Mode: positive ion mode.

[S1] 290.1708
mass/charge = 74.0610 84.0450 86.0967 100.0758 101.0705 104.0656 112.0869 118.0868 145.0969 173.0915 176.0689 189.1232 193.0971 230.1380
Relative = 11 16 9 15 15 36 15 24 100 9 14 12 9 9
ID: Likely formula C12H23N3O5 ([M+H]+, ion C12H24N3O5+). Estimated probability 0.81. tR 0.5 min.
Fragment ions: 230.1380: C11H20NO4+ (CH4N2O lost) | 193.0971: C10H13N2O2+ (C2H11NO3 lost) | 189.1232: C8H17N2O3+ | 173.0915: C7H13N2O3+ | 145.0969: C6H13N2O2+ | 118.0868: C5H12NO2+ | 112.0869: C5H10N3+ | 101.0705: C4H9N2O+ | 100.0758: C5H10NO+ | 86.0967: C5H12N+ | 84.0450: C4H6NO+

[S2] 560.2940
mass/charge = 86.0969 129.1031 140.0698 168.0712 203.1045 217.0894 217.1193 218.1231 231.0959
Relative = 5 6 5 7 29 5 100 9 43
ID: Composition C24H42N5O10+; not identified further. tR 3.1 min.

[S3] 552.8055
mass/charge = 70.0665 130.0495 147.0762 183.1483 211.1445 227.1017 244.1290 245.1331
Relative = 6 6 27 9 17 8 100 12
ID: By mass alone: 147.0762 C5H11N2O3+, 130.0495 C5H8NO3+. Formula: undetermined. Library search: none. tR 3.3 min.

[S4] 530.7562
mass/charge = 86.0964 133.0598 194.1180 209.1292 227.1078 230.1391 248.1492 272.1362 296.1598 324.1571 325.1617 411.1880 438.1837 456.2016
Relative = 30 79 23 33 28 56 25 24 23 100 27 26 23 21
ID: By mass alone: 86.0964 C5H12N+. Formula: undetermined. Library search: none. tR 3.4 min.

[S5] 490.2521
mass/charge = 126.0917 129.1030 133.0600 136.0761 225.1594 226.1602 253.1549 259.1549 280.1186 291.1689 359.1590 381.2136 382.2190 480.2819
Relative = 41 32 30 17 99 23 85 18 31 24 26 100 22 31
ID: By mass alone: 126.0917 C7H12NO+. Formula: undetermined. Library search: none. tR 3.5 min.

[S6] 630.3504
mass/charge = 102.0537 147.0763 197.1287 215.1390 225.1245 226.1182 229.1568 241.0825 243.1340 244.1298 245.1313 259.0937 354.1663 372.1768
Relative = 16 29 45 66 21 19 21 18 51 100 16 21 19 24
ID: By mass alone: 147.0763 C5H11N2O3+. Formula: undetermined. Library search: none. tR 3.6 min.

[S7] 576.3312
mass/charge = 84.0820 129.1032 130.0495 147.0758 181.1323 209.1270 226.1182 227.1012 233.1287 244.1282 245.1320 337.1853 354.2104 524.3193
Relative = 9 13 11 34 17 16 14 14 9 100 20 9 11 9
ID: By mass alone: 147.0758 C5H11N2O3+, 130.0495 C5H8NO3+. Formula: undetermined. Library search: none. tR 3.6 min.

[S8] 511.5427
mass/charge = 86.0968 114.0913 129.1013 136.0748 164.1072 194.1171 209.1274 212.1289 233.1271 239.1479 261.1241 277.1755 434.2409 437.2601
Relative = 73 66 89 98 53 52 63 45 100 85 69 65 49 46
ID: By mass alone: 164.1072 C10H14NO+, 114.0913 C6H12NO+, 86.0968 C5H12N+. Formula: undetermined. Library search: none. tR 3.9 min.

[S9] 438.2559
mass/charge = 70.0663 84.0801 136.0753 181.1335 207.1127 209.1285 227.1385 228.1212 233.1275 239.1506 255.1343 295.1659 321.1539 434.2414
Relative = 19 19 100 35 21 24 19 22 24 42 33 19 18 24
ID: By mass alone: 136.0753 C8H10NO+, 84.0801 C5H10N+. Formula: undetermined. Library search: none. tR 3.9 min.

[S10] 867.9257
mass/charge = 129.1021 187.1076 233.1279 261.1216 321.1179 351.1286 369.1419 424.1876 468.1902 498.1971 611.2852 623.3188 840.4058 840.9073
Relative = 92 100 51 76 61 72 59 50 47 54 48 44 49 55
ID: By mass alone: 129.1021 C6H13N2O+. Formula: undetermined. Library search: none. tR 4.1 min.

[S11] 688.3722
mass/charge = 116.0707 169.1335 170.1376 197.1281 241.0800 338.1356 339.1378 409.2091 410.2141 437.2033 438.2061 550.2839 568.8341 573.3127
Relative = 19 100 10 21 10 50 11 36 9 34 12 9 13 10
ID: By mass alone: 169.1335 C9H17N2O+, 116.0707 C5H10NO2+. Formula: undetermined. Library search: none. tR 4.5 min.

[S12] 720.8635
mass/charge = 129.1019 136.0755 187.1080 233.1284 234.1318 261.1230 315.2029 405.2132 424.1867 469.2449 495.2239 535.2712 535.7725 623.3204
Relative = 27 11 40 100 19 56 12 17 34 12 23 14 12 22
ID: By mass alone: 136.0755 C8H10NO+, 129.1019 C6H13N2O+. Formula: undetermined. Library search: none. tR 4.5 min.

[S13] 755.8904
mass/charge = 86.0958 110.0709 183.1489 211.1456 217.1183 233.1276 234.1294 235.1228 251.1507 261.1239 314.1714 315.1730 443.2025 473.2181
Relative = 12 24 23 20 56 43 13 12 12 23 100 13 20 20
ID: By mass alone: 110.0709 C5H8N3+, 86.0958 C5H12N+. Formula: undetermined. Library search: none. tR 4.7 min.

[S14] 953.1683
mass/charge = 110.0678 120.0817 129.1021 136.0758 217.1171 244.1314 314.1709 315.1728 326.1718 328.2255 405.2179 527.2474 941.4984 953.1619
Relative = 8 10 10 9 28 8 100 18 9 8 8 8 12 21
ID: By mass alone: 136.0758 C8H10NO+, 129.1021 C6H13N2O+. Formula: undetermined. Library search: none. tR 4.7 min.

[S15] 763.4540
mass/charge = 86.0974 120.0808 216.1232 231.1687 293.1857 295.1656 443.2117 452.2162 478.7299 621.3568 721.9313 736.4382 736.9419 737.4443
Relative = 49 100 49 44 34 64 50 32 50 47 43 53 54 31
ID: Neutral losses: HCN to 736.4382. By mass alone: 120.0808 C8H10N+. Formula: undetermined. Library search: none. tR 4.7 min.

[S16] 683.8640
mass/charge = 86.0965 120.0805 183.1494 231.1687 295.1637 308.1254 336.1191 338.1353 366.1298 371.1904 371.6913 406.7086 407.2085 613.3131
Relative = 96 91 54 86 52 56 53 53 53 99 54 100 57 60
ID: By mass alone: 120.0805 C8H10N+, 86.0965 C5H12N+. Formula: undetermined. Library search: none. tR 4.7 min.

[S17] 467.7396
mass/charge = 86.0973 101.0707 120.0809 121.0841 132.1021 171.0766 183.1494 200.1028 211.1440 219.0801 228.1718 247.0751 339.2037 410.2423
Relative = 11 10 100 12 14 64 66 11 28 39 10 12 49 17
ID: By mass alone: 132.1021 C6H14NO2+, 120.0809 C8H10N+, 101.0707 C4H9N2O+. Formula: undetermined. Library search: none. tR 4.8 min.

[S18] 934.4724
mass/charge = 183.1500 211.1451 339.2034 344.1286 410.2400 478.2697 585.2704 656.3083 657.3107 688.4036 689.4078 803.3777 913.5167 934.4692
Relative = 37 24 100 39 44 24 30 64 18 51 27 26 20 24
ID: Likely formula C43H67N9O12S ([M+H]+, ion C43H68N9O12S+). Likely class: Polypeptides. Estimated probability 0.85. tR 4.8 min.

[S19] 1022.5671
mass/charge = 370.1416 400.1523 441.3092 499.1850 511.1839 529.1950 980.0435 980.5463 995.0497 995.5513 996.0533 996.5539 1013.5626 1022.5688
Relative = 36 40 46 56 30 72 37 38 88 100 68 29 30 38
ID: Neutral losses: HCN to 995.5513. Formula: undetermined. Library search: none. tR 4.8 min.

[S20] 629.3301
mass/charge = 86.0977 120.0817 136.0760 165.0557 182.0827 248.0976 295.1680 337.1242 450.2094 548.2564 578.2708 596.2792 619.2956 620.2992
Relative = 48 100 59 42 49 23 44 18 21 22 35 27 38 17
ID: By mass alone: 136.0760 C8H10NO+. Formula: undetermined. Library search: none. tR 4.9 min.

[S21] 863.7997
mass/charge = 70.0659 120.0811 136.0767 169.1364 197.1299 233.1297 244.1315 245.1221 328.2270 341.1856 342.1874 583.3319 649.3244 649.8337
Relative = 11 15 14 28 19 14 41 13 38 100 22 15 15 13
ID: By mass alone: 120.0811 C8H10N+. Formula: undetermined. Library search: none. tR 5.0 min.

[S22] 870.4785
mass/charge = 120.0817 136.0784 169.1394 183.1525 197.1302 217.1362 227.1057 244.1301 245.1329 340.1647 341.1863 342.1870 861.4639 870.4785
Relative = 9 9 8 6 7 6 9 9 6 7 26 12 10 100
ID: Formula: undetermined. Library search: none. tR 5.1 min.

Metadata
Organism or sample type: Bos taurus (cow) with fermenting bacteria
Mass spectrometer: maXis
Sample metadata: extract: ethanol-water (19:1); brand: Kroger; method: C18 reverse phase, positive ESI, maXis Impact; material: yogurt
Project: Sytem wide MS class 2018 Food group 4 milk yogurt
